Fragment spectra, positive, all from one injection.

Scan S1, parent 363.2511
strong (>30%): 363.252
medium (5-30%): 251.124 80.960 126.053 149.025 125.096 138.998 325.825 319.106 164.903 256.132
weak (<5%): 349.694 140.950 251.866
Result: Ion formula probably C22H35O4+. A better scan would help confirm this. RT 8.0 min.

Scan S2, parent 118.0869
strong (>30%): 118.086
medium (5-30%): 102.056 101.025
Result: Ion formula probably C5H12NO2+. A better scan would help confirm this. RT 7.7 min.
Fragment ions: 102.056 C4H8NO2+ loss of CH4; 118.086 C5H12NO2+ (precursor)

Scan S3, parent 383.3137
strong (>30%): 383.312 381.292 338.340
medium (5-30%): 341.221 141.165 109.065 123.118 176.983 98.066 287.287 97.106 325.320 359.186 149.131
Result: Fragments with one fitting formula: 141.165 C10H21+, 123.118 C9H15+. No confident formula. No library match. RT 7.8 min.

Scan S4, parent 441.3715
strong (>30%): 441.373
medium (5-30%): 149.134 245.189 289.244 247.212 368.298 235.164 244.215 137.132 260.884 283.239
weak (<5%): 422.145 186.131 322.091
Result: Ion formula probably C30H49O2+. RT 8.1 min.

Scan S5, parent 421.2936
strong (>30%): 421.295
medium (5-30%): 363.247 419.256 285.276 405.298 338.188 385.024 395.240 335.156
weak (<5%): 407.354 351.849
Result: Composition C23H42NaO5+; not identified further. Another ion of the same compound would help confirm this. RT 7.7 min.

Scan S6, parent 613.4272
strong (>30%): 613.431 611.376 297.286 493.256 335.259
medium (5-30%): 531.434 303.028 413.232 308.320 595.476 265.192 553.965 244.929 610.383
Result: Ion formula probably C32H62NaO9+. Another ion of the same compound would help confirm this. Some main peaks are unassigned, so the spectrum may be mixed. RT 7.8 min.

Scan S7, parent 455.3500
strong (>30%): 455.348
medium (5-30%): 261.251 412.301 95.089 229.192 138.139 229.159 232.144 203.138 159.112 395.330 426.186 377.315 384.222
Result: Ion formula probably C30H47O3+. A better scan would help confirm this. RT 7.9 min.

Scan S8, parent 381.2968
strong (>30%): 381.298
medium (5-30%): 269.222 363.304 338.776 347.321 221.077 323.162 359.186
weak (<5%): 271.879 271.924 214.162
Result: Ion formula probably C21H42NaO4+. Another ion of the same compound would help confirm this. RT 7.8 min.

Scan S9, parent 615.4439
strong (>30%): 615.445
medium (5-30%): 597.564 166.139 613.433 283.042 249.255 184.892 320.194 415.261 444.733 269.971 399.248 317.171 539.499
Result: Composition C32H64NaO9+; not identified further. Another ion of the same compound would help confirm this. RT 8.2 min.

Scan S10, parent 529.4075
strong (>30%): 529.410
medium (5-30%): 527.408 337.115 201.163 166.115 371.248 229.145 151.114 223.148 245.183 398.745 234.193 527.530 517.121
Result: Ion formula probably C28H58NaO7+. Another ion of the same compound would help confirm this. RT 7.9 min.

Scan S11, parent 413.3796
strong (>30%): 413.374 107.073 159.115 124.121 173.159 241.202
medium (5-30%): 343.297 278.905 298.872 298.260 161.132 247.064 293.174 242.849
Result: Ion formula probably C29H49O+. A better scan would help confirm this. Some main peaks are unassigned, so the spectrum may be mixed. RT 7.9 min.

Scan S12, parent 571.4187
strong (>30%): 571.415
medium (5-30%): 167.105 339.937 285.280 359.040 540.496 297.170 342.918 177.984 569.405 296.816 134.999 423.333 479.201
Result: Composition C30H60NaO8+; not identified further. Another ion of the same compound would help confirm this. RT 8.2 min.

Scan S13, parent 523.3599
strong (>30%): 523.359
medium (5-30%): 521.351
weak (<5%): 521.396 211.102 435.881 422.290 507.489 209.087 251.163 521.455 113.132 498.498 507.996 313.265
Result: Composition C28H52NaO7+; not identified further. Another ion of the same compound would help confirm this. RT 7.8 min.

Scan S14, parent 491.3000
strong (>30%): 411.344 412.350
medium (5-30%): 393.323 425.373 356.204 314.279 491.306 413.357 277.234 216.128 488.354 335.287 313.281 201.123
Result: Mass differences fit SO3 to 411.344, H3PO4 to 393.323. No confident formula. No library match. RT 8.1 min.

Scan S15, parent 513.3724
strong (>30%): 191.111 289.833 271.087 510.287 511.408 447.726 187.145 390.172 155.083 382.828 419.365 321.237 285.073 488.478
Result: Ion formula probably C27H54NaO7+. Another ion of the same compound would help confirm this. RT 7.9 min.

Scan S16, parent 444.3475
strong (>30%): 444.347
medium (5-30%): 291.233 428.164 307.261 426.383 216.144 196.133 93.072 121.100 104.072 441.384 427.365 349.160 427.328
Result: Ion formula probably C28H46NO3+. A better scan would help confirm this. RT 7.8 min.

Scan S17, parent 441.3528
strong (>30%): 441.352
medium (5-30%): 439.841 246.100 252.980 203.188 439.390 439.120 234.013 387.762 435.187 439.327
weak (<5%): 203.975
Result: Ion formula probably C24H50NaO5+. Another ion of the same compound would help confirm this. RT 8.0 min.

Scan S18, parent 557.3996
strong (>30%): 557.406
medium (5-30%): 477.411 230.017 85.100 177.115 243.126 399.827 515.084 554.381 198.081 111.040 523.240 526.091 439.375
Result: Ion formula probably C29H58NaO8+. Another ion of the same compound would help confirm this. RT 7.8 min.

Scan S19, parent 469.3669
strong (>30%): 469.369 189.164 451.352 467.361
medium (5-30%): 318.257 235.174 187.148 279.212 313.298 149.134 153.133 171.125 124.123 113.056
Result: Ion formula probably C31H49O3+. Some main peaks are unassigned, so the spectrum may be mixed. RT 8.0 min.

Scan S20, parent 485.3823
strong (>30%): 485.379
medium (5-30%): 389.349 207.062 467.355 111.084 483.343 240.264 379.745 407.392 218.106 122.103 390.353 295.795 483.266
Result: Ion formula probably C26H54NaO6+. Another ion of the same compound would help confirm this. RT 8.0 min.

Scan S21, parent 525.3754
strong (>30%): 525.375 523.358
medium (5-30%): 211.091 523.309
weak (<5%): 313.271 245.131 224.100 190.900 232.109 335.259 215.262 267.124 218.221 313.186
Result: Likely formula C28H54O7 ([M+Na]+, ion C28H54NaO7+). RT 7.8 min.

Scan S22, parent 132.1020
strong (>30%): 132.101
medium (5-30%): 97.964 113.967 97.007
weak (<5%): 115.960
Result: Composition C6H14NO2+; not identified further. RT 7.9 min.

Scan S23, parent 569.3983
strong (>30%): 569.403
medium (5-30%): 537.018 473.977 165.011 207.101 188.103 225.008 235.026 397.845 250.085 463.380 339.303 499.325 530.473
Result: Ion formula probably C30H58NaO8+. Another ion of the same compound would help confirm this. RT 7.8 min.

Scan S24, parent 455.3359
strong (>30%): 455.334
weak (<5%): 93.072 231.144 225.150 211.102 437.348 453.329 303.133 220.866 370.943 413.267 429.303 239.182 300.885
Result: Composition C24H48NaO6+; not identified further. Another ion of the same compound would help confirm this. RT 7.7 min.

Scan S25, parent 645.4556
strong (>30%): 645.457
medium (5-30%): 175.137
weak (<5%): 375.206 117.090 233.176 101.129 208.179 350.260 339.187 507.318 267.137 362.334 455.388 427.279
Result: Ion formula probably C33H66NaO10+. Another ion of the same compound would help confirm this. RT 7.9 min.

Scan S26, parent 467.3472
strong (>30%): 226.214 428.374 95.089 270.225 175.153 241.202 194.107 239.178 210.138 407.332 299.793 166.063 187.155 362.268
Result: Ion formula probably C31H47O3+. A better scan would help confirm this. Some main peaks are unassigned, so the spectrum may be mixed. RT 7.9 min.

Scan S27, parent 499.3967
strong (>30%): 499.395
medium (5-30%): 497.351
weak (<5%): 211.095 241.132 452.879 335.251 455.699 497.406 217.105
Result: Composition C27H56NaO6+; not identified further. Another ion of the same compound would help confirm this. RT 8.2 min.

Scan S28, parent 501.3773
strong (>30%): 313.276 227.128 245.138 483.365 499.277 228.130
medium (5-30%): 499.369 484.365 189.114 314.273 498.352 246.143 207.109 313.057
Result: Ion formula probably C28H53O7+. RT 7.8 min.
Fragment ions: 189.114 C9H17O4+; 227.128 C12H19O4+; 245.138 C12H21O5+; 313.276 C19H37O3+; 483.365 C28H51O6+ loss of H2O

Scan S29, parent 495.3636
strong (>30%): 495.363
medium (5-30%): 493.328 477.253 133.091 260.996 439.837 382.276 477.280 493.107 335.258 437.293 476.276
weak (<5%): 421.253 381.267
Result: Composition C27H52NaO6+; not identified further. Another ion of the same compound would help confirm this. RT 7.8 min.

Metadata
Source: Homo sapiens
MS platform: maXis
Material: facial skin swab
Extract: ethanol-water 1:1
Clinical group: healthy
Method: C18 reverse phase, ESI positive, maXis
Dataset: Shiseido skin samples
